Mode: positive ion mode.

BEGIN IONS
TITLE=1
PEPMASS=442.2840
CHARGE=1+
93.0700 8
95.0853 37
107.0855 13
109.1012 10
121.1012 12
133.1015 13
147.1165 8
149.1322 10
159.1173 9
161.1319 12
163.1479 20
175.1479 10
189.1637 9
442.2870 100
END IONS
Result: Ion formula probably C29H36N3O+. This scan alone may not settle the call. Retention 298 s.
Ranked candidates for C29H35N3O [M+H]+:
- CC(C=CC1=C(C)C(n2ccnc2)CCC1(C)C)=CC=CC(C)=CC(=O)Nc1ccccc1 (0.24)
- not listed (0.76)

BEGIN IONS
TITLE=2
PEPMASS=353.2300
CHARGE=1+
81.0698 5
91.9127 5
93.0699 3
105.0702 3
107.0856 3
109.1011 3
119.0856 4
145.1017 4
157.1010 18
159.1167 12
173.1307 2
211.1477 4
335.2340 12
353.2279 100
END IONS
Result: Low-mass fragments fit 159.1167 C12H15+, 157.1010 C12H13+, 81.0698 C6H9+. Retention 299 s.

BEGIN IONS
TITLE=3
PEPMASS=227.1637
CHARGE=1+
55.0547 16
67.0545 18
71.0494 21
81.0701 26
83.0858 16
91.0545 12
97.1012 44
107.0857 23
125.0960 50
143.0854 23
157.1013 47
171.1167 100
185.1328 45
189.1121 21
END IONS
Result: Assigned ions: 157.1013 C12H13+, 125.0960 C8H13O+, 97.1012 C7H13+, 81.0701 C6H9+. Composition C13H23O3+; not identified further. Retention 298 s.
Ranked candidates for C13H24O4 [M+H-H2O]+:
- 9-[(2-methylpropan-2-yl)oxy]-9-oxononanoic acid, CC(C)(C)OC(=O)CCCCCCCC(=O)O (0.07)
- Brassylic acid, O=C(O)CCCCCCCCCCCC(=O)O (0.04)
- not listed (0.89)

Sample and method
Organism: Mus musculus
Mass spectrometer: Q Exactive
Preparation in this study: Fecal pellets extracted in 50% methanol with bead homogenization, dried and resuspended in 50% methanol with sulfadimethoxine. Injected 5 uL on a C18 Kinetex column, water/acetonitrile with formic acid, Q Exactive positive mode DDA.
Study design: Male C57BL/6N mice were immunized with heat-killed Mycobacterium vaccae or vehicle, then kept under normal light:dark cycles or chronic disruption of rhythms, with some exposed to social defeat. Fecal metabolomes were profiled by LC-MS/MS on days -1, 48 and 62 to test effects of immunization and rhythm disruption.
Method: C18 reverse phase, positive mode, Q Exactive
Time: day 48
Setting: chronic disruption of rhythms
Latitude and longitude as deposited: 40.10 N, 107.25 W
Strain: C57BL/6N
Social defeat: SD
Treatment: vehicle (borate-buffered saline)
Material: feces
Data set: ONR Primary - Stool
Keywords: GNPS, stool, sleep, metabolomics
